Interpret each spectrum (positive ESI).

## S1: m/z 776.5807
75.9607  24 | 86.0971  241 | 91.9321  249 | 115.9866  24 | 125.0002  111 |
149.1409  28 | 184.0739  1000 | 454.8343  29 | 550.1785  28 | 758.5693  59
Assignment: Likely formula C42H82NO9P ([M+H]+, ion C42H83NO9P+). Class: Glycerophospholipids. Elutes at 8.7 min.
Peak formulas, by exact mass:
  86.0971 = C5H12N+
  125.0002 = C2H6O4P+
  184.0739 = C5H15NO4P+
  758.5693 = C42H81NO8P+ loss of H2O

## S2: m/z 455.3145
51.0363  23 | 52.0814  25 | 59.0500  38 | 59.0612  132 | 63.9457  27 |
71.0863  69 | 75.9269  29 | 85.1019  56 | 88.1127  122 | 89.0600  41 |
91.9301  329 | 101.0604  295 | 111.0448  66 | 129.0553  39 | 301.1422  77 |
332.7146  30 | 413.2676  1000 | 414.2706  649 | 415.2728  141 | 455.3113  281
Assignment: Tentative composition C27H44NaO4+. Elutes at 8.7 min.

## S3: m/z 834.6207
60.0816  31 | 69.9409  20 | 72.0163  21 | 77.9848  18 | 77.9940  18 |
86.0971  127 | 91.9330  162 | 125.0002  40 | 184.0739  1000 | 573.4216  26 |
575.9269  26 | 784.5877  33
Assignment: Likely formula C45H88NO10P ([M+H]+, ion C45H89NO10P+). Class: Glycerophospholipids. Elutes at 8.7 min.
Peak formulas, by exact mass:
  86.0971 = C5H12N+
  184.0739 = C5H15NO4P+

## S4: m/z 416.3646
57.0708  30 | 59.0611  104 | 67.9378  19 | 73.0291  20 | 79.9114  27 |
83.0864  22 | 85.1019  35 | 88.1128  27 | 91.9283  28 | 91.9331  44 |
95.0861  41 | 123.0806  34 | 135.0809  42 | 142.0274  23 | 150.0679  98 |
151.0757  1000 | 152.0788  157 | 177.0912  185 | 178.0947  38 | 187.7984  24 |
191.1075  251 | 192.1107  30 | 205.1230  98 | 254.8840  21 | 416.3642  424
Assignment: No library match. Ranked ion formulas (unconfirmed): C26H46N3O+ (score 0.37, explains 71%). By mass alone: 59.0611 C2H7N2+. Elutes at 8.8 min.

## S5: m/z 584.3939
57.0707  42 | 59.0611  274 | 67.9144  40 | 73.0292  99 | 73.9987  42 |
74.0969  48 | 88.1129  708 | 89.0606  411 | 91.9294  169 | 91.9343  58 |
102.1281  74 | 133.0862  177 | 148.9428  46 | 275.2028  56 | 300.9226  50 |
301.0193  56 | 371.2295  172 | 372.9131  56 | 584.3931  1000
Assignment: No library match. No confident formula. By mass alone: 102.1281 C6H16N+, 89.0606 C4H9O2+, 88.1129 C5H14N+, 74.0969 C4H12N+, 73.0292 C3H5O2+, 59.0611 C2H7N2+, 57.0707 C4H9+. Elutes at 8.8 min.

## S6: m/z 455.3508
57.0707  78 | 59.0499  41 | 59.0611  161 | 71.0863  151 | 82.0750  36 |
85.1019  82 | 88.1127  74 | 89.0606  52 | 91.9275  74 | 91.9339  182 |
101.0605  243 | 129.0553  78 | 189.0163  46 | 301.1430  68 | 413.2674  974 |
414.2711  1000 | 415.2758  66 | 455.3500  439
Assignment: The ion is C28H48NaO3+. This ion alone may not settle the call. Much of the strong signal is not assigned to this ion. Elutes at 8.9 min.

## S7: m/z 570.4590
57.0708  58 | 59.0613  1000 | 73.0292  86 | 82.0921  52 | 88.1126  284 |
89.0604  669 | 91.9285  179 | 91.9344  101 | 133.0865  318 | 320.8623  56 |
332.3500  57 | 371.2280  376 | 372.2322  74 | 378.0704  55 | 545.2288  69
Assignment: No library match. No confident formula. By mass alone: 89.0604 C4H9O2+, 88.1126 C5H14N+, 73.0292 C3H5O2+, 59.0613 C2H7N2+, 57.0708 C4H9+. Elutes at 8.9 min.

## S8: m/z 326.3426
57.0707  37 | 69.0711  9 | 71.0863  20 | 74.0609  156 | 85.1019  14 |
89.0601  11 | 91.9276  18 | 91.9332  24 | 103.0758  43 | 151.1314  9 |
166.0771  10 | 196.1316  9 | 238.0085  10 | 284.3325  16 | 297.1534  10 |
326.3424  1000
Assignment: Likely formula C21H43NO ([M+H]+, ion C21H44NO+). A better scan would help confirm this. Elutes at 8.9 min.
Ranked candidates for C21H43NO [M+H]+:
  39% N-methyl-N-octadecylacetamide, CCCCCCCCCCCCCCCCCCN(C)C(C)=O
  61% not listed
Peak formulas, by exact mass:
  57.0707 = C4H9+
  69.0711 = C5H9+
  71.0863 = C5H11+
  74.0609 = C3H8NO+
  85.1019 = C6H13+
  284.3325 = C19H42N+ loss of C2H2O
  326.3424 = C21H44NO+ precursor

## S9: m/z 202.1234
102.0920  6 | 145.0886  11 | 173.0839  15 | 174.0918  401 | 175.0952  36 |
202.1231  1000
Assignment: Tentatively 6-ethoxy-2,4-dimethylquinoline, CCOc1ccc2nc(C)cc(C)c2c1 (C13H15NO, [M+H]+). Class: Quinolines and derivatives. Elutes at 9.0 min.
Ranked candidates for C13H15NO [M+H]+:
  67% 6-ethoxy-2,4-dimethylquinoline, CCOc1ccc2nc(C)cc(C)c2c1
  33% not listed
Peak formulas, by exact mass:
  174.0918 = C11H12NO+ loss of C2H4
  202.1231 = C13H16NO+ precursor

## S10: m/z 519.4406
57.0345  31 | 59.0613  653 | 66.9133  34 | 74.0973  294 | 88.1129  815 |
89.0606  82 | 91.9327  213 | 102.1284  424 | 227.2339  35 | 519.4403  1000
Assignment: The ion is C31H60NaO4+. This ion alone may not settle the call. Much of the strong signal is not assigned to this ion. Elutes at 9.0 min.

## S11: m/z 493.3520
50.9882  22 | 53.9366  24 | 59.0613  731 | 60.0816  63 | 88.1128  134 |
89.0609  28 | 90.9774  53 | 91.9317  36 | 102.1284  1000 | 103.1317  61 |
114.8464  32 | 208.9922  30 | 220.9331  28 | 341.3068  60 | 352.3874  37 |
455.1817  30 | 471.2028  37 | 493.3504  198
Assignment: Tentative composition C27H50NaO6+. A better scan would help confirm this. Much of the strong signal is not assigned to this ion. Elutes at 9.0 min.

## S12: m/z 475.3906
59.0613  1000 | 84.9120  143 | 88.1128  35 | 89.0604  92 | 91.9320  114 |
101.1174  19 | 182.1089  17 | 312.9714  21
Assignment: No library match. Ranked ion formulas (unconfirmed): C29H51N2O3+ (score 0.47, explains 62%). By mass alone: 89.0604 C4H9O2+, 59.0613 C2H7N2+. Elutes at 9.0 min.

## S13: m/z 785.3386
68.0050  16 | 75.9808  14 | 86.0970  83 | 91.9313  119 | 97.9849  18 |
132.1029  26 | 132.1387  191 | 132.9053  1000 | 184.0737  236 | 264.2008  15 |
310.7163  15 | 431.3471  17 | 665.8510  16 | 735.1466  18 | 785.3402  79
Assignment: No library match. No confident formula. By mass alone: 132.1387 C7H18NO+, 86.0970 C5H12N+. Elutes at 9.1 min.

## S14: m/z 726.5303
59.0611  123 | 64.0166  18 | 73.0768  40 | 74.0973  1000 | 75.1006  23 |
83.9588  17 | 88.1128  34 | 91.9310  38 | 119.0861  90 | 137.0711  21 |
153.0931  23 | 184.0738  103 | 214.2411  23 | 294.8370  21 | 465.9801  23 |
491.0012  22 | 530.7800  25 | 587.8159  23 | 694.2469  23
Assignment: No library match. No confident formula. By mass alone: 119.0861 C9H11+, 74.0973 C4H12N+, 59.0611 C2H7N2+. Elutes at 9.1 min.

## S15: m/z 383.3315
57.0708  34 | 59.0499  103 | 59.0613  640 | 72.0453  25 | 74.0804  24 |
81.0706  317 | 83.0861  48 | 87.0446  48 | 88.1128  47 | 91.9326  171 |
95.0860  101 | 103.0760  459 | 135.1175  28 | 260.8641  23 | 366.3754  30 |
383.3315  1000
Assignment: The ion is C27H43O+. A better scan would help confirm this. Elutes at 9.1 min.

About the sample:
Source: Homo sapiens
MS platform: Q-Exactive
Preparation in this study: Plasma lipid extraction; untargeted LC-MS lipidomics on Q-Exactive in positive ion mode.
Sample: clinical group: normal control; method: positive mode LC-MS, Q-Exactive; material: plasma
Dataset: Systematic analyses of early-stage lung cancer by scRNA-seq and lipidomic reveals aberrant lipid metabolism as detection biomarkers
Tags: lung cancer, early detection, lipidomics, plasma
